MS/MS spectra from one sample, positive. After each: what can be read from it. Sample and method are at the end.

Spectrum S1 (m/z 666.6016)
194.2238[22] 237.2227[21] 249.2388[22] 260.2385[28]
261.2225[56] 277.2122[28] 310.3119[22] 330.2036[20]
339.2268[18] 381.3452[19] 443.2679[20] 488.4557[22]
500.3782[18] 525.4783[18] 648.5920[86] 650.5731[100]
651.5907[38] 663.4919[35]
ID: Ion formula probably C41H80NO5+. RT = 10.7 min

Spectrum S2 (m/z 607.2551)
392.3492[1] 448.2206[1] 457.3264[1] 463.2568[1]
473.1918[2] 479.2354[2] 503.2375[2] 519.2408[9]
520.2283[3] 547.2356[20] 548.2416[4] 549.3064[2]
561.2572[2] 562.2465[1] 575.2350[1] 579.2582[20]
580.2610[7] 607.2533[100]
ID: Ion formula probably C35H35N4O6+. RT = 7.6 min.
Assigned peaks: 607.2533 C35H35N4O6+ (precursor); 579.2582 C34H35N4O5+; 547.2356 C33H31N4O4+; 473.1918 C27H27N3O5+•; 448.2206 C26H30N3O4+

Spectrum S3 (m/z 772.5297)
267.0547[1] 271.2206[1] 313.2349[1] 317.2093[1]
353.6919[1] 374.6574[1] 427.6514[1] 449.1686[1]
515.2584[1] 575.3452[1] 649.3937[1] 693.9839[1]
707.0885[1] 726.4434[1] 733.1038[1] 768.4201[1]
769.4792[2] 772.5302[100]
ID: Ion formula C39H71N7NaO7+; adduct and structure open. Another ion of the same compound would help confirm this. RT = 6.7 min

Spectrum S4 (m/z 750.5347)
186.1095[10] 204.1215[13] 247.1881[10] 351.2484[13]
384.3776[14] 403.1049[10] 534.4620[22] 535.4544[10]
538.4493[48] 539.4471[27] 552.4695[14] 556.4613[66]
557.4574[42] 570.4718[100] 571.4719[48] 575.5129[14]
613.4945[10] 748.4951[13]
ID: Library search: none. No confident formula. Losses from the precursor: C6H12O6 to 570.4718. RT = 8.8 min

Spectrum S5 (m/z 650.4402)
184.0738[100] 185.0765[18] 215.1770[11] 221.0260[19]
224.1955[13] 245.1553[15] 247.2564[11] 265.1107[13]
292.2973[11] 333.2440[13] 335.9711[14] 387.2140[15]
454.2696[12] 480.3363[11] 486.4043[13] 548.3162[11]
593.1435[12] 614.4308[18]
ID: Tentatively the lipid PC 25:1;O (C33H64NO9P, [M+H]+). RT = 7.5 min.
Assigned peaks: 486.4043 C28H57NO3P+; 387.2140 C16H36O8P+; 265.1107 C17H15NO2+•; 184.0738 C5H15NO4P+

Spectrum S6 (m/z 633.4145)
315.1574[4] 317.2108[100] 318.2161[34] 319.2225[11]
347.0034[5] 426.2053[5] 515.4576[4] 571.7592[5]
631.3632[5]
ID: Ion formula probably C40H57O6+. RT = 6.5 min.
Assigned peaks: 317.2108 C20H29O3+; 315.1574 C19H23O4+

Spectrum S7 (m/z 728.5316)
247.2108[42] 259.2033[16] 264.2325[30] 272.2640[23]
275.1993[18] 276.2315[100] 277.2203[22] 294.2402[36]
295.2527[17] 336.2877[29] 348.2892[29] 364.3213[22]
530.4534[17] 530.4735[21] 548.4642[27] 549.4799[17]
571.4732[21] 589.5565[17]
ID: Ion formula probably C40H74NO10+. RT = 8.6 min

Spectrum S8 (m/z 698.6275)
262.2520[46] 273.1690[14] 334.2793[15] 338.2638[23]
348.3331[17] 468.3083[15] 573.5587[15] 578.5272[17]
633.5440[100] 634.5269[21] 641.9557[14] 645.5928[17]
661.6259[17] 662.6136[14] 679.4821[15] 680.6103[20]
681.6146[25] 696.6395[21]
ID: Ion formula probably C42H84NO6+. Much of the strong signal is not assigned to this ion. RT = 11.9 min

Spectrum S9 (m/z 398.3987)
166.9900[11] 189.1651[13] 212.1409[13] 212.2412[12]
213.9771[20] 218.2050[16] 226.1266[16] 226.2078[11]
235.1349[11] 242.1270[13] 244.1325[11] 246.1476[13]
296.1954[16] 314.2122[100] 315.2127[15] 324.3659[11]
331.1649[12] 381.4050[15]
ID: Ion formula probably C25H52NO2+. Much of the strong signal is not assigned to this ion. RT = 10.2 min

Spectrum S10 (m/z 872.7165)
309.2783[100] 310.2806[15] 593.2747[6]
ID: [M+NH4]+ of C50H94O10; probably CCCCCCCCC=CCCCCCCCC(=O)OCCOCCOCCOCCOCCOCCOCCOC(=O)CCCCCCCC=CCCCCCCCC or a near isomer. RT = 10.3 min.
Structure candidates for C50H94O10 [M+NH4]+, most likely first: CCCCCCCCC=CCCCCCCCC(=O)OCCOCCOCCOCCOCCOCCOCCOC(=O)CCCCCCCC=CCCCCCCCC 75%; other 25%
Assigned peaks: 309.2783 C20H37O2+

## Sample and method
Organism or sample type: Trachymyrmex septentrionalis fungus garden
Instrument: maXis
Sample: extract: dichloromethane/methanol; method: C18 reversed phase, ESI, maXis Q-TOF; material: fungus garden
Data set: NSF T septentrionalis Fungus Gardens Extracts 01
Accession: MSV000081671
